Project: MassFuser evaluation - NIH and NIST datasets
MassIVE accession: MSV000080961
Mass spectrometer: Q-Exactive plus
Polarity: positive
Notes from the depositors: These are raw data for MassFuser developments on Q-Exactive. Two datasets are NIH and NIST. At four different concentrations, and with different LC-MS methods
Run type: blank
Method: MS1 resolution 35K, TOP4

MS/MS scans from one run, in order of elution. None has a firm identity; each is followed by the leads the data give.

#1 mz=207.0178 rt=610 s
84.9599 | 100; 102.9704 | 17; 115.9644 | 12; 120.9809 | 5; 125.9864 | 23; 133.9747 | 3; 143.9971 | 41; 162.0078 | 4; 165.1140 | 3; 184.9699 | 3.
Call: Reads as inorganic or metal-containing ion. Estimated probability 0.80.

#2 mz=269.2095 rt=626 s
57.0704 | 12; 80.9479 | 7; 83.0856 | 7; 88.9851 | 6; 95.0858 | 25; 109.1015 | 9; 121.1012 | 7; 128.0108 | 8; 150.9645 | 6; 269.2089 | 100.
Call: No formula scored well. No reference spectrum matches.

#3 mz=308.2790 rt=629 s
55.9412 | 5; 57.0705 | 30 = C4H9+; 59.0496 | 7 = C3H7O+; 60.0796 | 5; 71.0859 | 38 = C5H11+; 85.1013 | 43 = C6H13+; 89.0599 | 76; 133.0858 | 31; 151.0970 | 100 = C6H15O4+; 291.2520 | 15 = C16H35O4+ (NH3 lost).
Call: [M+NH4]+ of C16H34O4; a weak lead is 2-[2-(2-decoxyethoxy)ethoxy]ethanol, CCCCCCCCCCOCCOCCOCCO or something close to it. Class: Organooxygen compounds. Estimated probability 0.52.
Ranked candidates for C16H34O4 [M+NH4]+: 0.30 2-[2-(2-decoxyethoxy)ethoxy]ethanol, CCCCCCCCCCOCCOCCOCCO; 0.14 2-[2-[2-(8-methylnonoxy)ethoxy]ethoxy]ethanol, CC(C)CCCCCCCOCCOCCOCCO; 0.06 2-[2-[2-(3-methylnonoxy)ethoxy]ethoxy]ethanol, CCCCCCC(C)CCOCCOCCOCCO; 0.04 2-[2-[2-(7-methylnonoxy)ethoxy]ethoxy]ethanol, CCC(C)CCCCCCOCCOCCOCCO; 0.46 none of these

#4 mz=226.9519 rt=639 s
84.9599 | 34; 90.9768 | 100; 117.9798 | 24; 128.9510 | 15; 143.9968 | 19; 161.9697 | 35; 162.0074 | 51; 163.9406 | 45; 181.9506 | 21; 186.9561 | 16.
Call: Reads as inorganic or metal-containing ion. Estimated probability 0.80.

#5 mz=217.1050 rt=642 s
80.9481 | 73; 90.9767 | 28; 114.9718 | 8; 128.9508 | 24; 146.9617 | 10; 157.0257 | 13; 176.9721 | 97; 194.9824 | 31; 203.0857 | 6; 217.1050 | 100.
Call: Reads as inorganic or metal-containing ion. Estimated probability 0.80.

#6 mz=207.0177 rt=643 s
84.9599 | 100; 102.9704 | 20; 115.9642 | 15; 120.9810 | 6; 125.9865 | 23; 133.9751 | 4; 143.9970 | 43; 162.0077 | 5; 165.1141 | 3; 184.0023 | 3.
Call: Reads as inorganic or metal-containing ion. Estimated probability 0.80.

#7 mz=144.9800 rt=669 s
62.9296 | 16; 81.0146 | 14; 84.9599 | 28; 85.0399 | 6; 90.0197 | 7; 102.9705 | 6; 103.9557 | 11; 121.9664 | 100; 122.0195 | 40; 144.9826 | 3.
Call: Precursor loses C2H4O2 to 84.9599. No formula scored well. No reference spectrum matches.

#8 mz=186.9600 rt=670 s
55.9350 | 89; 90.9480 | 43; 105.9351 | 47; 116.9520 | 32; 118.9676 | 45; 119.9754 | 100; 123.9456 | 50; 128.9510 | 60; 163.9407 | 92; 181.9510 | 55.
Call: Reads as inorganic or metal-containing ion. Estimated probability 0.80.

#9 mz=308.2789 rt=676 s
57.0704 | 24 = C4H9+; 71.0858 | 30 = C5H11+; 85.1013 | 24 = C6H13+; 89.0598 | 100; 92.9643 | 5; 133.0858 | 23; 151.0971 | 56 = C6H15O4+; 159.8927 | 6; 181.0610 | 5; 291.2541 | 12 = C16H35O4+ (NH3 lost).
Call: [M+NH4]+ of C16H34O4; a weak lead is 2-[2-(2-decoxyethoxy)ethoxy]ethanol, CCCCCCCCCCOCCOCCOCCO or something close to it. Class: Organooxygen compounds. Estimated probability 0.52.
Ranked candidates for C16H34O4 [M+NH4]+: 0.30 2-[2-(2-decoxyethoxy)ethoxy]ethanol, CCCCCCCCCCOCCOCCOCCO; 0.14 2-[2-[2-(8-methylnonoxy)ethoxy]ethoxy]ethanol, CC(C)CCCCCCCOCCOCCOCCO; 0.06 2-[2-[2-(3-methylnonoxy)ethoxy]ethoxy]ethanol, CCCCCCC(C)CCOCCOCCOCCO; 0.04 2-[2-[2-(7-methylnonoxy)ethoxy]ethoxy]ethanol, CCC(C)CCCCCCOCCOCCOCCO; 0.46 none of these

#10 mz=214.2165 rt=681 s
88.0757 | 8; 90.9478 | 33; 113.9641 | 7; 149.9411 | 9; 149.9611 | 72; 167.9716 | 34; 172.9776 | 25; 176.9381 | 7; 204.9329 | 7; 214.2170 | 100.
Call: Best ion formula, uncertain: C13H28NO+. The call may need more than this one scan.

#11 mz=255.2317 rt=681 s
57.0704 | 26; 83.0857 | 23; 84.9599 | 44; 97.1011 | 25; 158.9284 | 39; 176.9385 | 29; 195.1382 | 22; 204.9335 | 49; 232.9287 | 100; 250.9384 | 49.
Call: Best ion formula, uncertain: C16H31O2+. The call may need more than this one scan. Much of the strong signal is not assigned to this ion.

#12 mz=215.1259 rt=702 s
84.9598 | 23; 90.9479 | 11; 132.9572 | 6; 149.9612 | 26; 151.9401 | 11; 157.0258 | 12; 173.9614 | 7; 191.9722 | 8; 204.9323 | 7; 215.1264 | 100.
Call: Reads as inorganic or metal-containing ion. Estimated probability 0.80.
